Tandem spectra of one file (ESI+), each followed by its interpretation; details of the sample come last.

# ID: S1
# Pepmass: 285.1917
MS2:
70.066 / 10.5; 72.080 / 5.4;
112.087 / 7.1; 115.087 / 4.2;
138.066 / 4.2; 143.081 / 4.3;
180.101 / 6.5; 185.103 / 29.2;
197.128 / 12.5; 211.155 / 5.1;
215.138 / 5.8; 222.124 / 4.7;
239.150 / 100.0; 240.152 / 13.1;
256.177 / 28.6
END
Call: Best ion formula, uncertain: C13H25N4O3+. The call may need more than this one scan. (p = 0.69). tR 200 s.
Fragment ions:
- 239.150 = C11H19N4O2+ (C2H6O lost)
- 222.124 = C11H16N3O2+ (C2H9NO lost)
- 215.138 = C10H19N2O3+ (C3H6N2 lost)
- 211.155 = C10H19N4O+ (C3H6O2 lost)
- 197.128 = C10H17N2O2+ (C3H8N2O lost)
- 185.103 = C7H13N4O2+ (C6H12O lost)
- 143.081 = C6H11N2O2+ (C7H14N2O lost)
- 138.066 = C6H8N3O+ (C7H17NO2 lost)
- 115.087 = C5H11N2O+ (C8H14N2O2 lost)
- 112.087 = C5H10N3+ (C8H15NO3 lost)
- 72.080 = C4H10N+
- 70.066 = C4H8N+

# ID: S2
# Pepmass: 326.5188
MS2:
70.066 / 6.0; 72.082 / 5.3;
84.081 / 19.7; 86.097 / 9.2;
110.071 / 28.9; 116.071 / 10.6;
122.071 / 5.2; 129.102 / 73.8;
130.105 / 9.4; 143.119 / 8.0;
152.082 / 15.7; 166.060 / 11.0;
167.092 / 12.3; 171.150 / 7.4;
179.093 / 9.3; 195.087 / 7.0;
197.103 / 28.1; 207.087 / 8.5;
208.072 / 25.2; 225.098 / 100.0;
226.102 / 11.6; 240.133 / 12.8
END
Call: By mass alone: 122.071 C6H8N3+, 116.071 C5H10NO2+, 110.071 C5H8N3+, 86.097 C5H12N+, 84.081 C5H10N+. Often a marker: 110.071 (histidine immonium), 84.081 (lysine or pipecolate immonium); isomers are possible. tR 201 s.

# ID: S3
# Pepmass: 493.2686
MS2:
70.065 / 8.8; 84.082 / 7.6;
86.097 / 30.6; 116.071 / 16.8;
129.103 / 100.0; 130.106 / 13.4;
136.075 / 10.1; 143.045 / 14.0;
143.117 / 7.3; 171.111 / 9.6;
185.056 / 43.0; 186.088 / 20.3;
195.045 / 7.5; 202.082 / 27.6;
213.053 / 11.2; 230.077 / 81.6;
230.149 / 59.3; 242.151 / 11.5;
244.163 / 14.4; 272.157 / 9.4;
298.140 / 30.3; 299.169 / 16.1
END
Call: By mass alone: 143.045 C5H7N2O3+, 129.103 C6H13N2O+, 116.071 C5H10NO2+, 86.097 C5H12N+, 70.065 C4H8N+. Often a marker: 86.097 (leucine or isoleucine immonium); isomers are possible. tR 199 s.

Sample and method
Source given for the study: food metagenome
Mass spectrometer: maXis
Preparation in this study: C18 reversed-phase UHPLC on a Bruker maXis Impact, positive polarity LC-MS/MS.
Setting: food
Method: maXis Impact C18 RP-UHPLC positive mode
Material: seitan
Dataset: GFOP CMI workshop test data
Repository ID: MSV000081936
